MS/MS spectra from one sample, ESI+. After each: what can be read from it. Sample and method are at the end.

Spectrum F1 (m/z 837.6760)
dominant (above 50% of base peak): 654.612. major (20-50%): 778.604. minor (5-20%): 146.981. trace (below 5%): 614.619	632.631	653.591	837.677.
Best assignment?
Probably SM 42:1;O2, C47H95N2O6P, as [M+Na]+. Observed at 66.8 min.
Fragment ions: 837.677 C47H95N2NaO6P+ (precursor) | 778.604 C44H86NNaO6P+ loss of C3H9N | 146.981 C2H5NaO4P+

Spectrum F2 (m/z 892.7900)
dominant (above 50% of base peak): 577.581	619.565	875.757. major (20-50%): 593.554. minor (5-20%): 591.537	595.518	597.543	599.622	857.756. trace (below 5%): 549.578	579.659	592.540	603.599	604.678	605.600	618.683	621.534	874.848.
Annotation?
Ion formula C55H106NO7+; adduct and structure open. A better scan would help confirm this. Observed at 66.9 min.

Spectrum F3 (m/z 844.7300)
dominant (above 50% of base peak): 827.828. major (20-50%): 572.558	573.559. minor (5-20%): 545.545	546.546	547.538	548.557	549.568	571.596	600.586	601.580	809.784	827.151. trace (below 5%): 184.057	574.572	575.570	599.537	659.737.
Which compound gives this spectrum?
Ion formula C53H98NO6+; adduct and structure open. A better scan would help confirm this. Much of the strong signal is not assigned to this ion. Observed at 67.2 min.

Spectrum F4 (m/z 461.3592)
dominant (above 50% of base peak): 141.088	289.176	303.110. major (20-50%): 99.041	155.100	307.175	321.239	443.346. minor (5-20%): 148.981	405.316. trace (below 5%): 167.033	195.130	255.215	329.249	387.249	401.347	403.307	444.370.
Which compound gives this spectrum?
Best ion formula, uncertain: C29H49O4+. Much of the strong signal is not assigned to this ion. Observed at 67.4 min.

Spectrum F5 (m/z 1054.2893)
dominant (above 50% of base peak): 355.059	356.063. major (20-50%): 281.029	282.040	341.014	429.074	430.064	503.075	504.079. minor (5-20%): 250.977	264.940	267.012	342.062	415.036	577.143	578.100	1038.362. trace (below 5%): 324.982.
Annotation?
Reads as siloxane background ion. A better scan would help confirm this. Observed at 67.4 min.

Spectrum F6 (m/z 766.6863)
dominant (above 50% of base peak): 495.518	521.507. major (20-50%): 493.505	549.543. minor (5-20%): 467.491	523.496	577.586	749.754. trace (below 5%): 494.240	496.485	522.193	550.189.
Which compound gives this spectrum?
Best ion formula, uncertain: C47H92NO6+. Observed at 67.6 min.

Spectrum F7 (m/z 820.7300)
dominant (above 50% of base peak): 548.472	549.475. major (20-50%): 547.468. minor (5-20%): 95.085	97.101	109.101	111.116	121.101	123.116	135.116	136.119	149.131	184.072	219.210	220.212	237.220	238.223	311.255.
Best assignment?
Best ion formula, uncertain: C51H98NO6+. A better scan would help confirm this. Observed at 67.7 min.

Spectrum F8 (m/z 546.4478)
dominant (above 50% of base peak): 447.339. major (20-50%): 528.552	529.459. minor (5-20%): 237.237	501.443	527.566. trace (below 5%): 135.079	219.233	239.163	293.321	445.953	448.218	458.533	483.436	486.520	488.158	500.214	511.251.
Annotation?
Best ion formula, uncertain: C34H60NO4+. Much of the strong signal is not assigned to this ion. Observed at 67.9 min.

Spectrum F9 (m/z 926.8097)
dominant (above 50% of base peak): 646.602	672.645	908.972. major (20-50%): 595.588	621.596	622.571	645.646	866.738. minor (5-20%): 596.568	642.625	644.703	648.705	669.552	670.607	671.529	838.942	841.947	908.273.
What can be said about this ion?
Best ion formula, uncertain: C59H108NO6+. Observed at 68.1 min.

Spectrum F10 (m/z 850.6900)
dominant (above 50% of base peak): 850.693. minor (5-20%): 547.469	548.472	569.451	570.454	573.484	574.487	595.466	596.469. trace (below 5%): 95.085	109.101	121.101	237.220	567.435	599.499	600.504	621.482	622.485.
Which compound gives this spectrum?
Best ion formula, uncertain: C53H94NaO6+. Observed at 68.1 min.

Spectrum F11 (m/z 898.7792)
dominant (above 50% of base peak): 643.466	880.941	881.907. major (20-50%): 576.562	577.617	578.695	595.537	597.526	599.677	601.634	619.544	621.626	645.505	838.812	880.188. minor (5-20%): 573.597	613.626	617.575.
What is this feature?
Best ion formula, uncertain: C57H104NO6+. Observed at 68.2 min.

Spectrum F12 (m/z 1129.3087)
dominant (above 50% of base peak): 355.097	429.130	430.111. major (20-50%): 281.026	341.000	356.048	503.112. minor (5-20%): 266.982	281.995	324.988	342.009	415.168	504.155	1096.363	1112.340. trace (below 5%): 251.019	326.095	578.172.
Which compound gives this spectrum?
Reads as siloxane background ion. A better scan would help confirm this. Observed at 68.2 min.

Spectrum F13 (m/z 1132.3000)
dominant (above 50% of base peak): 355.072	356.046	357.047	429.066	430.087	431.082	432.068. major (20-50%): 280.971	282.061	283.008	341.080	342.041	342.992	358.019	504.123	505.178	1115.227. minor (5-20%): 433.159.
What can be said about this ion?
Reads as siloxane background ion. A better scan would help confirm this. Observed at 68.3 min.

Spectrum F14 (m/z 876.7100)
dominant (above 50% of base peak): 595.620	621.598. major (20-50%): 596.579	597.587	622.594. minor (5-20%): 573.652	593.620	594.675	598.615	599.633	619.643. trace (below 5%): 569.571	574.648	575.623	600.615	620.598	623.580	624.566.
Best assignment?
Best ion formula, uncertain: C55H96NaO6+. The selected precursor is its M+1 isotope peak. Observed at 68.3 min.

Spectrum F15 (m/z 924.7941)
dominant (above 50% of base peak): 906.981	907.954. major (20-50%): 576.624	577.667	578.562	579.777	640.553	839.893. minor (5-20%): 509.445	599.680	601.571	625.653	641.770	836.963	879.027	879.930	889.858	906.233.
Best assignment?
Best ion formula, uncertain: C59H106NO6+. Observed at 68.4 min.

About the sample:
Source: Mus musculus
Instrument: LTQ Orbitrap Velos
Material: lung
Treatment: mock infection (PBS)
Method: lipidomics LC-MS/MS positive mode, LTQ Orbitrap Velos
Time: 2 days
Project: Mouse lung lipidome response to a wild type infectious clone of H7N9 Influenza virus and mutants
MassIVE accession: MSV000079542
